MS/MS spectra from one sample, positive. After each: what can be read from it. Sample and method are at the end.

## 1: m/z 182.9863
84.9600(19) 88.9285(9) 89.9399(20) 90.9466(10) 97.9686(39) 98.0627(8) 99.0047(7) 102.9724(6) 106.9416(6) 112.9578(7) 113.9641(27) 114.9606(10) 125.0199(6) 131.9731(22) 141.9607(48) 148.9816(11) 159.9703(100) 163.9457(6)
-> Likely inorganic or metal-containing ion. Confidence 0.65. Observed at 1.1 min.

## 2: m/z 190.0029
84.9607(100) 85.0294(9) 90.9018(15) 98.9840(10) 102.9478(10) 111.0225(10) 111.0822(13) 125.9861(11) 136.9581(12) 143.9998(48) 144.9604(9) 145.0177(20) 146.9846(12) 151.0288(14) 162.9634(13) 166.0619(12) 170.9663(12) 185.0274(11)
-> Likely inorganic or metal-containing ion. This scan alone may not settle the call. Confidence 0.78. Observed at 1.1 min.

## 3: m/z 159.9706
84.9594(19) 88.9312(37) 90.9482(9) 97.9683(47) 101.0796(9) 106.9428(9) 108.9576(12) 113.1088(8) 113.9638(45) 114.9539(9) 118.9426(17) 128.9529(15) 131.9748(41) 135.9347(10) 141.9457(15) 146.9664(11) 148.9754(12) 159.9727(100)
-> Likely inorganic or metal-containing ion. Confidence 0.65. Observed at 1.1 min.

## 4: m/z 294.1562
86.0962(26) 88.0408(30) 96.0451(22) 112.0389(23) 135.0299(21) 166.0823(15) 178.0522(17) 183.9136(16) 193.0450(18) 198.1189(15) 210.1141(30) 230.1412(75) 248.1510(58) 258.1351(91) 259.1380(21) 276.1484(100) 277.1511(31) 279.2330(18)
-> Fragments: 258.1351 C12H20NO5+, 248.1510 C11H22NO5+, 230.1412 C11H20NO4+. Ion C12H24NO7+, likely [M+H]+ of C12H23NO7; structure open. Observed at 1.1 min.

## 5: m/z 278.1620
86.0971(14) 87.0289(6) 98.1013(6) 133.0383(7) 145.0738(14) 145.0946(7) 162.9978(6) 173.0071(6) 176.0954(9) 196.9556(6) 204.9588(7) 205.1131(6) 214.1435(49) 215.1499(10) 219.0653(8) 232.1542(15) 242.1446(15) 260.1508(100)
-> Ion C12H24NO6+, likely [M+H]+ of C12H23NO6; structure open. This scan alone may not settle the call. Confidence 0.92. Observed at 1.1 min.

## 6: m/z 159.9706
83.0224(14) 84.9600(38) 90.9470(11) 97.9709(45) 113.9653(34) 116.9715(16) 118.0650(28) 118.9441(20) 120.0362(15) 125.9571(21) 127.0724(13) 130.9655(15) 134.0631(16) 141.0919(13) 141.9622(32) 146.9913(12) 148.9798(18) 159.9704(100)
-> Fragments: 113.9653 C3NO2S+, 97.9709 C3NOS+. Tentative composition C4H2NO4S+. Some main peaks are unassigned, so the spectrum may be mixed. Observed at 1.2 min.

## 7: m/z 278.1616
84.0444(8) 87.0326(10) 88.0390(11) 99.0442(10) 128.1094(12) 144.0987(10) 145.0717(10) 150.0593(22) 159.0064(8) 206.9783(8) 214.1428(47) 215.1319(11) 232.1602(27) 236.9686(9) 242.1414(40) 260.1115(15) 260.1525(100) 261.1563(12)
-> The ion is C12H24NO6+. This scan alone may not settle the call. Observed at 1.2 min.

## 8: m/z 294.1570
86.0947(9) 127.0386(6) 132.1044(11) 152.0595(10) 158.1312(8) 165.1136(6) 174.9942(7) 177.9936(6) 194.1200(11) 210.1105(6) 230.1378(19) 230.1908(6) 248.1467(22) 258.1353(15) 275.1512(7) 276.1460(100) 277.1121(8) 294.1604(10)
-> The ion is C12H24NO7+. This scan alone may not settle the call. Confidence 0.94. Observed at 1.2 min.

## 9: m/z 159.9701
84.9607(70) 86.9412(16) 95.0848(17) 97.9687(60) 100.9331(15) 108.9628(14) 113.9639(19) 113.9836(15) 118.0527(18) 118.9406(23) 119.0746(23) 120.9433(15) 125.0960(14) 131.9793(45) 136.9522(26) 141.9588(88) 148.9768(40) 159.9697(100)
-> Likely inorganic or metal-containing ion. Confidence 0.65. Observed at 1.2 min.

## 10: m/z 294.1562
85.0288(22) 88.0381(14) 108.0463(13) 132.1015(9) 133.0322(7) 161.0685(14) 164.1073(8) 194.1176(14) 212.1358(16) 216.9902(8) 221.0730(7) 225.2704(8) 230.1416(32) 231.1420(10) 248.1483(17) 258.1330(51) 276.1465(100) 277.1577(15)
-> Main product ions: 276.1465 C12H22NO6+, 194.1176 C11H16NO2+, 164.1073 C10H14NO+, 85.0288 C4H5O2+. The ion is C12H24NO7+. Observed at 1.2 min.

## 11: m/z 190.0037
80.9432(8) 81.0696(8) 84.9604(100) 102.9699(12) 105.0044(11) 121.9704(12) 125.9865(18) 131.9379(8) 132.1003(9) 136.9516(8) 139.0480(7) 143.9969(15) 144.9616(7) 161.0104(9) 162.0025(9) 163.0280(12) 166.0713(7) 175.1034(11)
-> Likely inorganic or metal-containing ion. This scan alone may not settle the call. Confidence 0.78. Observed at 1.2 min.

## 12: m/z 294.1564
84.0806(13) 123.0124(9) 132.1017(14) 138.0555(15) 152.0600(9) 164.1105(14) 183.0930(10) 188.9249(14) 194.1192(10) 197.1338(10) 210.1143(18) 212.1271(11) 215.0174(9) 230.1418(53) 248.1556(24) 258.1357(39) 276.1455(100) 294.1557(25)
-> Assigned ions: 276.1455 C12H22NO6+, 258.1357 C12H20NO5+, 210.1143 C11H16NO3+, 138.0555 C7H8NO2+, 132.1017 C6H14NO2+, 84.0806 C5H10N+. Ion C12H24NO7+, likely [M+H]+ of C12H23NO7; structure open. Likely class: Carboxylic acids and derivatives. Confidence 0.75. Observed at 1.2 min.

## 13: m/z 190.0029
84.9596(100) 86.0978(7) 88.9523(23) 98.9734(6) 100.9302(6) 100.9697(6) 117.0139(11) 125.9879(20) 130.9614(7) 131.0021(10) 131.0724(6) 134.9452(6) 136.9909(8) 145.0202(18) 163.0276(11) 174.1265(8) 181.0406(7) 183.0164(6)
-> Likely inorganic or metal-containing ion. This scan alone may not settle the call. Confidence 0.78. Observed at 1.2 min.

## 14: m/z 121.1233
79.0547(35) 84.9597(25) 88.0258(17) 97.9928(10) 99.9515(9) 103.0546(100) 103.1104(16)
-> Tentative composition C6H17O2+. This ion alone may not settle the call. Observed at 1.2 min.

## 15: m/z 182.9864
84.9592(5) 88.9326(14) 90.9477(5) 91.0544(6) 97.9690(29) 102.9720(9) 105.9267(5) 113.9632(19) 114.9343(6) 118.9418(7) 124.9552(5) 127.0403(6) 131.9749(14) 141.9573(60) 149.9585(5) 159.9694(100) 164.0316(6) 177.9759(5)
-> Likely inorganic or metal-containing ion. Confidence 0.80. Observed at 1.2 min.

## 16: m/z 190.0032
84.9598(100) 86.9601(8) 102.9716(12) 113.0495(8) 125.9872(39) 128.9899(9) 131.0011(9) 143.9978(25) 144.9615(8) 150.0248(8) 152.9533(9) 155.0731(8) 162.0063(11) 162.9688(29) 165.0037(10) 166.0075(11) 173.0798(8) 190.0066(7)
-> Likely inorganic or metal-containing ion. This scan alone may not settle the call. Confidence 0.78. Observed at 1.2 min.

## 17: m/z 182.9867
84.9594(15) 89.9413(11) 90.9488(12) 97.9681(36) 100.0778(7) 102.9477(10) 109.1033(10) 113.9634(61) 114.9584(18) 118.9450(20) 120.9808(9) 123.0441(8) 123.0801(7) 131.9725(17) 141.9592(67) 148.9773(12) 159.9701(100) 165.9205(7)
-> Likely inorganic or metal-containing ion. Confidence 0.65. Observed at 1.2 min.

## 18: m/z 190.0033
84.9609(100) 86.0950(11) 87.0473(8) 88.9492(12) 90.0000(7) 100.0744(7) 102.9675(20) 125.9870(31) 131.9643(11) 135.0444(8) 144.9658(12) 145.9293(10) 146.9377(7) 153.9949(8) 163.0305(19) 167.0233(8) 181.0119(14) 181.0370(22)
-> Likely inorganic or metal-containing ion. This scan alone may not settle the call. Confidence 0.78. Observed at 1.2 min.

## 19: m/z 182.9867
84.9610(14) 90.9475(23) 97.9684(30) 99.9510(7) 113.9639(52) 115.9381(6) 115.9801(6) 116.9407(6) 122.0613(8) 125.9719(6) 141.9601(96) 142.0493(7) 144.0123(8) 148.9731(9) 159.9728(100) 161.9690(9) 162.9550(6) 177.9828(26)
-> Likely inorganic or metal-containing ion. Confidence 0.80. Observed at 1.3 min.

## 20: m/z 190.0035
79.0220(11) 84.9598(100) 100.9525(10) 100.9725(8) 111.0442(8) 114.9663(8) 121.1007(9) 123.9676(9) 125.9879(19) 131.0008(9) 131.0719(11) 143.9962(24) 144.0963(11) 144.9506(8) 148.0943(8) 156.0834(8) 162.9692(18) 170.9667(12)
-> Likely inorganic or metal-containing ion. This scan alone may not settle the call. Confidence 0.77. Observed at 1.3 min.

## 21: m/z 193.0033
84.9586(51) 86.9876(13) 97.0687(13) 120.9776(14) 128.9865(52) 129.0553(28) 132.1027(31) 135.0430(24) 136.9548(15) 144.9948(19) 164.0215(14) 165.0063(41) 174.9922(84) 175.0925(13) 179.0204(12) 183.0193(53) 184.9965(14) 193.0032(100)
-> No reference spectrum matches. No formula scored well. Losses from the precursor: H2O to 174.9922, CH2O2 + H2O to 128.9865. Observed at 1.3 min.

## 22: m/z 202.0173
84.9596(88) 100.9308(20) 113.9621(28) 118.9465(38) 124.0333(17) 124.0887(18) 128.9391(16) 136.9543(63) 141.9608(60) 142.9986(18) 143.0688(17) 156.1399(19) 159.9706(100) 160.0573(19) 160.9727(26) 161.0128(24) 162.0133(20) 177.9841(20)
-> Likely inorganic or metal-containing ion. Confidence 0.65. Observed at 1.4 min.

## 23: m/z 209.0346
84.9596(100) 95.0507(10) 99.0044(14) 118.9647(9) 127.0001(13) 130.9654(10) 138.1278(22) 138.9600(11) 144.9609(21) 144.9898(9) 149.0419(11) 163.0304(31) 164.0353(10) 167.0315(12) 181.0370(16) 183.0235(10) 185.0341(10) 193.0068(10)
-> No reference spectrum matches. No formula scored well. Losses from the precursor: CH2O2 to 163.0304. Observed at 1.4 min.

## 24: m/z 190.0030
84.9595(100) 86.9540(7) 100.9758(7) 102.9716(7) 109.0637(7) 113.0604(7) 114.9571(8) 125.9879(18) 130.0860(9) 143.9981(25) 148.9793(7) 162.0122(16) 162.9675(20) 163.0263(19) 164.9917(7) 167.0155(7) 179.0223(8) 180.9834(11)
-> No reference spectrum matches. No formula scored well. Losses from the precursor: CH2O2 to 143.9981, CH2O2 + H2O to 125.9879. Observed at 1.4 min.

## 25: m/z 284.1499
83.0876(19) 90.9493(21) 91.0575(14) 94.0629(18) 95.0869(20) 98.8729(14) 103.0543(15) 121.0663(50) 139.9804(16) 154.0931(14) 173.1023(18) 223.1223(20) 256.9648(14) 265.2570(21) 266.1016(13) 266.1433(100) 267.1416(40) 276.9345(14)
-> Fragments: 121.0663 C8H9O+, 95.0869 C7H11+. Tentative composition C14H22NO5+. Observed at 1.5 min.

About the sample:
Organism or sample type: Homo sapiens
Mass spectrometer: maXis
Study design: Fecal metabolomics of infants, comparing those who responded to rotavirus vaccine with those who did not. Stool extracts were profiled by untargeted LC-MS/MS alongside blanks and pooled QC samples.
Sample: extract: 90% ethanol; clinical group: rotavirus vaccine responder; material: stool; treatment: antibiotic use: <1 week; cesarean delivery: No
Study: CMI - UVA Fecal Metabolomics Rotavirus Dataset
